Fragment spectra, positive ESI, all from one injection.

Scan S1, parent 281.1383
{81.0695, 19% "C6H9+" | 85.0644, 22% "C5H9O+" | 93.0695, 21% "C7H9+" | 95.0852, 25% "C7H11+" | 99.0436, 24% "C5H7O2+" | 105.0696, 23% "C8H9+" | 107.0852, 19% "C8H11+" | 109.0280, 57% "C6H5O2+" | 110.0595, 18% | 119.0851, 22% "C9H11+" | 133.1007, 38% "C10H13+" | 137.0958, 21% "C9H13O+" | 141.0541, 22% "C7H9O3+" | 143.0851, 18% "C11H11+" | 161.0957, 44% "C11H13O+" | 189.0903, 30% "C12H13O2+ loss of C3H8O3" | 225.1115, 27% "C12H17O4+ loss of C3H4O" | 235.1800, 21% | 263.1271, 19% "C15H19O4+ loss of H2O" | 263.1752, 59% | 263.2112, 100% | 281.1363, 70% "precursor"}
Annotation: The ion is C15H21O5+. Estimated probability 0.99. Elutes at 5.5 min.

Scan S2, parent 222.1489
{57.0698, 13% "C4H9+" | 67.0540, 11% "C5H7+" | 79.0539, 11% "C6H7+" | 81.0697, 16% "C6H9+" | 83.0489, 16% "C5H7O+" | 93.0697, 15% "C7H9+" | 95.0490, 20% "C6H7O+" | 95.0853, 11% "C7H11+" | 107.0490, 13% "C7H7O+" | 107.0853, 15% "C8H11+" | 121.1010, 32% "C9H13+" | 122.1044, 41% | 145.1010, 14% "C11H13+ loss of C2H7NO2" | 149.0596, 18% "C9H9O2+ loss of C4H11N" | 149.0959, 11% "C10H13O+ loss of C3H7NO" | 150.0629, 17% | 163.1116, 49% "C11H15O+ loss of C2H5NO" | 164.1151, 100% | 181.1222, 11% "C11H17O2+ loss of C2H3N" | 205.1222, 17% "C13H17O2+ loss of NH3" | 205.1780, 66% | 206.1257, 35%}
Annotation: The ion is C13H20NO2+. A better scan would help confirm this. Estimated probability 0.97. Elutes at 5.7 min.

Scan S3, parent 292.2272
{69.0696, 21% "C5H9+" | 81.0697, 37% "C6H9+" | 93.0697, 27% "C7H9+" | 95.0490, 27% "C6H7O+" | 95.0853, 42% "C7H11+" | 99.0803, 22% "C6H11O+" | 105.0696, 26% "C8H9+" | 107.0854, 33% "C8H11+" | 109.0647, 28% "C7H9O+" | 109.1010, 24% "C8H13+" | 119.0854, 30% "C9H11+" | 121.1009, 24% "C9H13+" | 123.0803, 28% "C8H11O+" | 131.0855, 23% "C10H11+" | 133.1010, 35% "C10H13+" | 137.0960, 21% "C9H13O+" | 151.1116, 100% "C10H15O+" | 159.1166, 27% "C12H15+" | 165.1273, 65% "C11H17O+" | 177.1272, 33% "C12H17O+" | 275.2006, 26% "C18H27O2+ loss of NH3" | 275.2196, 82%}
Annotation: C18H30NO2+; most likely C18H26O2 as [M+NH4]+. No structure assigned. Estimated probability 0.85. Elutes at 5.7 min.

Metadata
MS platform: Orbitrap Fusion Lumos
Run details: material: algal extract; method: positive mode, MS2, Orbitrap Fusion Lumos
Title: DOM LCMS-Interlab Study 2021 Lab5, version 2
